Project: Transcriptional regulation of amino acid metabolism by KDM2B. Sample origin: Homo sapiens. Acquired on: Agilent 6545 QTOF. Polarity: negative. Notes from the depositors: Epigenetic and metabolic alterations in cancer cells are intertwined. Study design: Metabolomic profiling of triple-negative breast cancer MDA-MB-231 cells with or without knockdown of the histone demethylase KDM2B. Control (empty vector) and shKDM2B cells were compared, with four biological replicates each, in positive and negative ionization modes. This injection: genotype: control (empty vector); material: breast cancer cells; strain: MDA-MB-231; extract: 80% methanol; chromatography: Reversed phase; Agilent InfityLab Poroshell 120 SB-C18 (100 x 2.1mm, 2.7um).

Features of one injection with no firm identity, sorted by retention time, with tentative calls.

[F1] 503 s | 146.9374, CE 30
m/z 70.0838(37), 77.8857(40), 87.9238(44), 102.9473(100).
Likely inorganic or metal-containing ion. (p = 0.80)

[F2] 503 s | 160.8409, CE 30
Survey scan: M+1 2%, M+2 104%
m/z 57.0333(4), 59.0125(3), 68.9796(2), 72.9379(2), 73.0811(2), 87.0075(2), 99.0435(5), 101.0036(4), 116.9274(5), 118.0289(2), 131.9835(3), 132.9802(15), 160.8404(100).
Likely inorganic or metal-containing ion. This scan alone may not settle the call. (p = 0.78)

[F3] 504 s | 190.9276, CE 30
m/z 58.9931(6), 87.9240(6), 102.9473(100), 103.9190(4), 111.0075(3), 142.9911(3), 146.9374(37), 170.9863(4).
Likely inorganic or metal-containing ion. (p = 0.80)

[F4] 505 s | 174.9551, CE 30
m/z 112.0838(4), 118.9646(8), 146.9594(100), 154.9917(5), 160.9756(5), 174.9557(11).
Likely calcium adduct ion: CaC3H3O6-. This scan alone may not settle the call. (p = 0.81)

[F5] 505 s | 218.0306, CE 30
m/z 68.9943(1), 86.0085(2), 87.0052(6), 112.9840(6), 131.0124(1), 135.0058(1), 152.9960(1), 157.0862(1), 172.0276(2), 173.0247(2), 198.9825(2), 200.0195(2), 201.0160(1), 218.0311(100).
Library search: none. No confident formula. Neutral losses: H2O to 200.0195.

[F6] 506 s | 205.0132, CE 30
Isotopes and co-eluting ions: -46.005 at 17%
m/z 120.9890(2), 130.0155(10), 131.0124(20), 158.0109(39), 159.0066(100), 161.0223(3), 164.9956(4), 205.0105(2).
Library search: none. Formula candidates: C5H6ClN4O3- (score 0.80, explains 63%). Neutral losses: CH2O2 to 159.0066, C2H2O3 to 131.0124.

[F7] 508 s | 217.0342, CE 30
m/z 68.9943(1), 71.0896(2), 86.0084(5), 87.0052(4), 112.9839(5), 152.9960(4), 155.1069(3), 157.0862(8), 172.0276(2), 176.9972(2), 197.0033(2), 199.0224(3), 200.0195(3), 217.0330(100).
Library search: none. No confident formula. Neutral losses: H2O to 199.0224.

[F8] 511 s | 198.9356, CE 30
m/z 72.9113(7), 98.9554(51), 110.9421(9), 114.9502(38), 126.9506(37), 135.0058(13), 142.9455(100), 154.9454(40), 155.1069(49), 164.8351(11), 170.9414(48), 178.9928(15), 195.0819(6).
Likely inorganic or metal-containing ion. (p = 0.80)

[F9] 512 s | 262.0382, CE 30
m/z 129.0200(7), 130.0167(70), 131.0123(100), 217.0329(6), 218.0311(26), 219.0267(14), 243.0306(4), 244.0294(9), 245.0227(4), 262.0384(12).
Likely metal adduct ion. (p = 0.60)

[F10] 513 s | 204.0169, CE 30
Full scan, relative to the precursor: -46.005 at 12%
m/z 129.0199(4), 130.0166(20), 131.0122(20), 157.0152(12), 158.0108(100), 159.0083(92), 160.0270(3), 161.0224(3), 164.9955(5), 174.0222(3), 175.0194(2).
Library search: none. No confident formula. Neutral losses: CH2O2 to 158.0108, C2H2O3 to 130.0166.

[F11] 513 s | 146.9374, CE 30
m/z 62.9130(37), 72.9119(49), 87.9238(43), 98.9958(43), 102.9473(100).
Likely inorganic or metal-containing ion. (p = 0.65)

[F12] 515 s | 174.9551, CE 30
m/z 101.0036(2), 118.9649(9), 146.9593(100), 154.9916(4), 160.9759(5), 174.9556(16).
Likely calcium adduct ion: CaC3H3O6-. This scan alone may not settle the call. (p = 0.85)

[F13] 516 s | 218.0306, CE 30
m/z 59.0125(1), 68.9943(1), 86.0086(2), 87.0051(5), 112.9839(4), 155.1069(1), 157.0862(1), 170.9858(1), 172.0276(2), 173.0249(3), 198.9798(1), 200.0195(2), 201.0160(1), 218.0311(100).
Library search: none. No confident formula. Neutral losses: H2O to 200.0195.

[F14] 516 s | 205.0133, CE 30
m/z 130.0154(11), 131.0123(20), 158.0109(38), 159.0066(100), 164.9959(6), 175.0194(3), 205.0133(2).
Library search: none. Formula candidates: C5H6ClN4O3- (score 0.80, explains 65%). Neutral losses: CH2O2 to 159.0066, C2H2O3 to 131.0123.

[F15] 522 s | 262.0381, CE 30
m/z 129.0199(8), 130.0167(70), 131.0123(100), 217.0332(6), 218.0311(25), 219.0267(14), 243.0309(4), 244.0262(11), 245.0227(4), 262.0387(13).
Likely metal adduct ion. (p = 0.60)

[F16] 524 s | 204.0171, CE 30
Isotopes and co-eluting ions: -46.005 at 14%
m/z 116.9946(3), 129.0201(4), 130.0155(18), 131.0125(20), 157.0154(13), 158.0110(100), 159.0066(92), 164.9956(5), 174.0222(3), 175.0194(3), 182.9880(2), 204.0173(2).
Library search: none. No confident formula. Neutral losses: CH2O2 to 158.0110, C2H2O3 to 130.0155.

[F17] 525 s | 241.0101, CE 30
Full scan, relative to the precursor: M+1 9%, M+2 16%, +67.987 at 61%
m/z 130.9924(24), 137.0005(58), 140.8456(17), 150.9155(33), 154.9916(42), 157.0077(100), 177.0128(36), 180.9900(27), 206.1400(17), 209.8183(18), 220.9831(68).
Tentative composition C6H4F7O2-. (p = 0.66).
Fragment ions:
  m/z 137.0005 C5HF4- loss of CH3F3O2
  m/z 157.0077 C5H2F5- loss of CH2F2O2
  m/z 177.0128 C5H3F6- loss of CHFO2

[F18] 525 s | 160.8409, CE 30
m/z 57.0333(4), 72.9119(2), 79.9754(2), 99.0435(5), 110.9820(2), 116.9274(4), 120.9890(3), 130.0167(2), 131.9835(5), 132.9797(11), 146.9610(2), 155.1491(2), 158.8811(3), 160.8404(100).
Likely inorganic or metal-containing ion. (p = 0.80)

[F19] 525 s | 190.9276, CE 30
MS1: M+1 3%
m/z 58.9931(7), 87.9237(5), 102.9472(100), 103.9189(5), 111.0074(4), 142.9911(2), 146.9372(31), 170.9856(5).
Likely inorganic or metal-containing ion. (p = 0.80)

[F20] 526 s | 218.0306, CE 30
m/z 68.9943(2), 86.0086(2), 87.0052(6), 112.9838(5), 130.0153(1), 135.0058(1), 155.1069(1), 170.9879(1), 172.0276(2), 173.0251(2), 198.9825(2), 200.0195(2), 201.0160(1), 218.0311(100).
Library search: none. No confident formula. Neutral losses: H2O to 200.0195.

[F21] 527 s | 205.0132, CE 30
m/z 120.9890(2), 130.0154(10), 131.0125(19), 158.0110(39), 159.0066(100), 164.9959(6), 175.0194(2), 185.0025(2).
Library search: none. Formula candidates: C5H6ClN4O3- (score 0.78, explains 61%). Neutral losses: CH2O2 to 159.0066, C2H2O3 to 131.0125.

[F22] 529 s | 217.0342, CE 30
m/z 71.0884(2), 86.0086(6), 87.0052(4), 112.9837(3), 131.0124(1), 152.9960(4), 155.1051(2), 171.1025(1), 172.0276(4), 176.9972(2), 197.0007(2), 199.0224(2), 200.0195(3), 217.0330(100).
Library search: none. No confident formula. Neutral losses: H2O to 199.0224.

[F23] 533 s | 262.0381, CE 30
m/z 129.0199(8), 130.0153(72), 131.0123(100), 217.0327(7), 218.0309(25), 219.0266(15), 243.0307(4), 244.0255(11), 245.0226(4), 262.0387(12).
Likely metal adduct ion. (p = 0.60)

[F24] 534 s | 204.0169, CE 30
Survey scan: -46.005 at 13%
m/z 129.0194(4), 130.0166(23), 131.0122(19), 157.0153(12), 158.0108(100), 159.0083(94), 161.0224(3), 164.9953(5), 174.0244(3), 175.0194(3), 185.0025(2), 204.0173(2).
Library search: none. No confident formula. Neutral losses: CH2O2 to 158.0108, C2H2O3 to 130.0166.

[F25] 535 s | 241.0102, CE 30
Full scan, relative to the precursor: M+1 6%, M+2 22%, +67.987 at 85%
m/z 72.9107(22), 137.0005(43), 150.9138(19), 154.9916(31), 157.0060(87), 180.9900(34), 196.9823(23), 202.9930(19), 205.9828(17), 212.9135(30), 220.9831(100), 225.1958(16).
The ion is C6H4F7O2-. This scan alone may not settle the call.

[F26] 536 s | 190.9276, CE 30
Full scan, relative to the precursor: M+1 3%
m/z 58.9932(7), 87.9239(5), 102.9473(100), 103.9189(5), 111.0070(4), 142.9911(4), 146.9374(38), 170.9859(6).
Likely inorganic or metal-containing ion. (p = 0.80)

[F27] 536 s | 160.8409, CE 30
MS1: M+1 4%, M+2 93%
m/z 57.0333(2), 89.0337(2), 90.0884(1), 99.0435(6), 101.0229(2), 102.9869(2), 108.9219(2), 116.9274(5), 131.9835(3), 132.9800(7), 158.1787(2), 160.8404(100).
Likely inorganic or metal-containing ion. This scan alone may not settle the call. (p = 0.78)

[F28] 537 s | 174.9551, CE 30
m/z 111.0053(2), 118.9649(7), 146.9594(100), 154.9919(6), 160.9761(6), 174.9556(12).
Likely calcium adduct ion: CaC3H3O6-. This scan alone may not settle the call. (p = 0.83)

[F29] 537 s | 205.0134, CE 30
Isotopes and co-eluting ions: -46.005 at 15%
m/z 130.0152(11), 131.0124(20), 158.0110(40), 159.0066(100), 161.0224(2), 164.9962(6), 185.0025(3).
Tentative composition C10H5O5-. This ion alone may not settle the call. (p = 0.57)
